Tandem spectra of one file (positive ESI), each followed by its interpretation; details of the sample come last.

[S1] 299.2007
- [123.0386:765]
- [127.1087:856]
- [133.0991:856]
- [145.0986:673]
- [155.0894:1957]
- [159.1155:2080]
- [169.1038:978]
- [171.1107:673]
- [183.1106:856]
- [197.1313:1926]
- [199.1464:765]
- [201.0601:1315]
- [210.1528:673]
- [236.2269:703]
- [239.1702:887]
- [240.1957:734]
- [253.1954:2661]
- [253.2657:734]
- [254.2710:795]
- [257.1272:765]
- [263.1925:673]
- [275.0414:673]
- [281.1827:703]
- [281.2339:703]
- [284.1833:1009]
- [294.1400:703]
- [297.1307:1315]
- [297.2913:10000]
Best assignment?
Best ion formula, uncertain: C20H27O2+. Some main peaks are unassigned, so the spectrum may be mixed. RT 5.1 min.

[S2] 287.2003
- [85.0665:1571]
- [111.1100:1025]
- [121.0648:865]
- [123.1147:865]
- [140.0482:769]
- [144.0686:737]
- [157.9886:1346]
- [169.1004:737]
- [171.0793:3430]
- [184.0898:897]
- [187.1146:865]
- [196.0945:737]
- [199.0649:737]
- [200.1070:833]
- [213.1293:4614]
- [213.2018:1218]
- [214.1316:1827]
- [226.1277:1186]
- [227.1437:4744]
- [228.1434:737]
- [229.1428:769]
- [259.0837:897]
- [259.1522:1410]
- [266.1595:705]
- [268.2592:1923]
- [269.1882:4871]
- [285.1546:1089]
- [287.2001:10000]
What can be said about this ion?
Best ion formula, uncertain: C19H27O2+. RT 5.2 min.

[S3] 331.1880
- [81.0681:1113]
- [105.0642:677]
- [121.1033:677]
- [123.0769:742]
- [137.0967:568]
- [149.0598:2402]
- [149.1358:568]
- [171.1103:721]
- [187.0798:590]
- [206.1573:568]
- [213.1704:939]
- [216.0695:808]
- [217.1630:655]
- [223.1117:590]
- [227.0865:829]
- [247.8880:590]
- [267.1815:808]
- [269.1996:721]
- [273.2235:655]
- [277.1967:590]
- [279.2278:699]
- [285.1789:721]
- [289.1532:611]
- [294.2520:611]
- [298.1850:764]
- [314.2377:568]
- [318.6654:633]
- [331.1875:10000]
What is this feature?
Best ion formula, uncertain: C18H28NaO4+. RT 5.2 min.

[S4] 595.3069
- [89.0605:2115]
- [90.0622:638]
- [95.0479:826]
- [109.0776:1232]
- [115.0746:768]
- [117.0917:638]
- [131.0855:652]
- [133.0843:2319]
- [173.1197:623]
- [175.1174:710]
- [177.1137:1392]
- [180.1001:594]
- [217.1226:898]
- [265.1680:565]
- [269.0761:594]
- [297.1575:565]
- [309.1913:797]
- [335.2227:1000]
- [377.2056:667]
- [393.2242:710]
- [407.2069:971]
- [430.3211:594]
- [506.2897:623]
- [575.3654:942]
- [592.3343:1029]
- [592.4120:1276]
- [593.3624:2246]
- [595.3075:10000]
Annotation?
Low-mass fragments fit 131.0855 C10H11+. RT 5.2 min.

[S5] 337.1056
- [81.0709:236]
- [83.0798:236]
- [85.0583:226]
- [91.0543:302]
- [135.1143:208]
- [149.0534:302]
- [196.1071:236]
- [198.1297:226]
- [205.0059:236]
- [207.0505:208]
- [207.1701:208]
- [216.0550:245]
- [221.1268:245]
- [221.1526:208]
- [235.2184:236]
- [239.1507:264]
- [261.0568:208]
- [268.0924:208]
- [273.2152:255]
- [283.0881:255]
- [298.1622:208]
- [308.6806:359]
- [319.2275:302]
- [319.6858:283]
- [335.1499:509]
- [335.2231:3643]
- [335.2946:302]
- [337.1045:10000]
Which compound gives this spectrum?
Best ion formula, uncertain: C18H18NaO5+. A better scan would help confirm this. RT 5.2 min.

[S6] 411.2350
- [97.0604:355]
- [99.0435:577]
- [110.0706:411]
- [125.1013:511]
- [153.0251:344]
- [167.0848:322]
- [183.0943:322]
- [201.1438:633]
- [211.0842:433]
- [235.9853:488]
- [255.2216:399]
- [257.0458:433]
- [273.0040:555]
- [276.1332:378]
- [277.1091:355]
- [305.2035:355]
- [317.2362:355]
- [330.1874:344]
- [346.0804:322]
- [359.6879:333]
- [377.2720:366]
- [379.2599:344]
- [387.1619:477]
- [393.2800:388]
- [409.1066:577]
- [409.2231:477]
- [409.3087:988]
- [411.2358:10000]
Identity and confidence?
Composition C20H36NaO7+; not identified further. Another ion of the same compound would help confirm this. RT 5.3 min.

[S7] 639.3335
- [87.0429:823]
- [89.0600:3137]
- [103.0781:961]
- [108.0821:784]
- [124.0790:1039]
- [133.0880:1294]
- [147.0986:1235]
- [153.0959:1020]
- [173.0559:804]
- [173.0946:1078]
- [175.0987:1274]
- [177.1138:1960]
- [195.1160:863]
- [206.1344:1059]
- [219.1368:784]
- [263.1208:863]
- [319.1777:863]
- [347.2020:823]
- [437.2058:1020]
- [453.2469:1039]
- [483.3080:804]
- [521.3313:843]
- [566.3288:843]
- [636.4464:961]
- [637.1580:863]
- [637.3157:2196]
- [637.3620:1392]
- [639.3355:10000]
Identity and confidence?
Best ion formula, uncertain: C31H52NaO12+. A better scan would help confirm this. RT 5.3 min.

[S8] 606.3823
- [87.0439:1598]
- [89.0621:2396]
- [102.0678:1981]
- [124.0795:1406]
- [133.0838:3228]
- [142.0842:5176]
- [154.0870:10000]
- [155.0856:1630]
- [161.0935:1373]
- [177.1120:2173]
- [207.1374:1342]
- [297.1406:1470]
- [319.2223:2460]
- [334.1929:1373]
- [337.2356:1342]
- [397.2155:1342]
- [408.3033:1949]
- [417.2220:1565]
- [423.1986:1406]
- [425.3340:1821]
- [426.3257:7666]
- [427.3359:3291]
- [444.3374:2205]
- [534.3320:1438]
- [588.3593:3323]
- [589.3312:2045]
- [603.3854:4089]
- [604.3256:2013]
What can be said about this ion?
Low-mass fragments fit 155.0856 C12H11+, 87.0439 C4H7O2+. RT 5.3 min.

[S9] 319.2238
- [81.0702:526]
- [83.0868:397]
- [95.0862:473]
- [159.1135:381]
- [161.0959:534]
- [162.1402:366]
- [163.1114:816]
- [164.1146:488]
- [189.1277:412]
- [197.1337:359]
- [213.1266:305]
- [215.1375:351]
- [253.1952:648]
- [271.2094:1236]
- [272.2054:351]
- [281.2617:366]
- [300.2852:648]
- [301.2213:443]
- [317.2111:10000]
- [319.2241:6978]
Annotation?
Low-mass fragments fit 81.0702 C6H9+. RT 5.3 min.

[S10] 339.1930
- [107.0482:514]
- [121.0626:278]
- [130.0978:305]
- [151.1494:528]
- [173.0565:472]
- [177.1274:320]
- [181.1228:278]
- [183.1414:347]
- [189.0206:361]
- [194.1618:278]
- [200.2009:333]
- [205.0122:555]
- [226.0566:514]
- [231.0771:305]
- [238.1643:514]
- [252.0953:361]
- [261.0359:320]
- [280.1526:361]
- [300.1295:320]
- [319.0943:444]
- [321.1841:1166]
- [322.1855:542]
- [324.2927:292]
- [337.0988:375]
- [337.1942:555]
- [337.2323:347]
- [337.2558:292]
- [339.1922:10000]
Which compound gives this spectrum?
Best ion formula, uncertain: C20H28NaO3+. RT 5.3 min.

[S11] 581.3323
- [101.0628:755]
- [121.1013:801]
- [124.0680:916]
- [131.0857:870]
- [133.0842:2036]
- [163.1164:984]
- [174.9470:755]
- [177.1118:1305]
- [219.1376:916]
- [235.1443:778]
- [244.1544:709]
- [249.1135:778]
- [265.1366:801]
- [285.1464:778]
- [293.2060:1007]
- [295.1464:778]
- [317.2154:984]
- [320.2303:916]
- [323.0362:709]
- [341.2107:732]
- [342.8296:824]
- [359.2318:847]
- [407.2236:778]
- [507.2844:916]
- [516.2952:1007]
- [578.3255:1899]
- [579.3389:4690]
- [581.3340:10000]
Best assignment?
Low-mass fragments fit 131.0857 C10H11+, 121.1013 C9H13+. RT 5.3 min.

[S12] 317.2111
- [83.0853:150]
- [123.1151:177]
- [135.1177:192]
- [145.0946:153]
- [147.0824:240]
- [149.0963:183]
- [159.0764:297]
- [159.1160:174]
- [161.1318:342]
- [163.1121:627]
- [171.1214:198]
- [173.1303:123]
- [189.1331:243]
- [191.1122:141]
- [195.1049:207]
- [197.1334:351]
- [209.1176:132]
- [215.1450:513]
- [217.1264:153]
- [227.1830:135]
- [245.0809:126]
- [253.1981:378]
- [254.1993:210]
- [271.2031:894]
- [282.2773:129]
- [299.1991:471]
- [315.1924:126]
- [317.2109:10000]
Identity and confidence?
Ion C20H29O3+, likely [M+H]+ of C20H28O3; structure open. RT 5.3 min.

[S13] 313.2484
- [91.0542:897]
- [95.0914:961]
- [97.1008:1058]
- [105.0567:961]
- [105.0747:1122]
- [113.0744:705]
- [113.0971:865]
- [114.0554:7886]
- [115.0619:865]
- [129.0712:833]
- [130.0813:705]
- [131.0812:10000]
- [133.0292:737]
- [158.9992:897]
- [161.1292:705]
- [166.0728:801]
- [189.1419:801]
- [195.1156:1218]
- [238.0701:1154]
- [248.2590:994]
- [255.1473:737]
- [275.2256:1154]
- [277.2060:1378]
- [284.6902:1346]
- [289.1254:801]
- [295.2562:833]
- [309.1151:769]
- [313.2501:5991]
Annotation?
Best ion formula, uncertain: C17H33N2O3+. RT 5.3 min.
Annotated peaks: 91.0542 C7H7+; 97.1008 C7H13+; 114.0554 C5H8NO2+ (C12H25NO lost); 131.0812 C5H11N2O2+ (C12H22O lost); 133.0292 C8H5O2+ (C9H28N2O lost); 161.1292 C7H17N2O2+ (C10H16O lost); 313.2501 C17H33N2O3+ (precursor)

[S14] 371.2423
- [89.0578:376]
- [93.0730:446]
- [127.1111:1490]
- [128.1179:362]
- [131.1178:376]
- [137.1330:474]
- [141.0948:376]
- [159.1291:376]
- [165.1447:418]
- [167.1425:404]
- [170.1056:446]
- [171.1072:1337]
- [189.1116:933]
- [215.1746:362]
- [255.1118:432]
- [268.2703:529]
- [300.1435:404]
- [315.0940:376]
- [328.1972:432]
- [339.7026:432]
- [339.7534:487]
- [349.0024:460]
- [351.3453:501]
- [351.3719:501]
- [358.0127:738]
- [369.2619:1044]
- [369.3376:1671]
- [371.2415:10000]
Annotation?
Best ion formula, uncertain: C20H35O6+. A better scan would help confirm this. RT 5.4 min.

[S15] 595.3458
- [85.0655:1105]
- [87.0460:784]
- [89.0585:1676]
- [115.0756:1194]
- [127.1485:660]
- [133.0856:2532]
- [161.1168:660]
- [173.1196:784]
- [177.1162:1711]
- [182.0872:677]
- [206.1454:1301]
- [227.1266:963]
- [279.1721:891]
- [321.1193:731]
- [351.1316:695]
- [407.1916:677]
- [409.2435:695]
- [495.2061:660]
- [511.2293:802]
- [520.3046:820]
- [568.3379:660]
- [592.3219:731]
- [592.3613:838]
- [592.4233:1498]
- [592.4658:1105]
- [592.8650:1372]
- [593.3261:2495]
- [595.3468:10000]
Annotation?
Best ion formula, uncertain: C30H52NaO10+. RT 5.4 min.
